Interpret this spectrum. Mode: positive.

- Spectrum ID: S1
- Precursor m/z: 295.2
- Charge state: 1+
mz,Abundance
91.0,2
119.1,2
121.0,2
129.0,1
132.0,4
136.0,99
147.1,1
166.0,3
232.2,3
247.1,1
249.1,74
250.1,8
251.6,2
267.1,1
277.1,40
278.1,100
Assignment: Best ion formula, uncertain: C15H23N2O4+. This spectrum alone may not be enough to confirm it. Observed at 2057 s. Collision energy 35.

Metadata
Listed for the study as a whole: food metagenome, blank sample
Instrument: LTQ-FT (Thermo Fisher Scientific)
Sample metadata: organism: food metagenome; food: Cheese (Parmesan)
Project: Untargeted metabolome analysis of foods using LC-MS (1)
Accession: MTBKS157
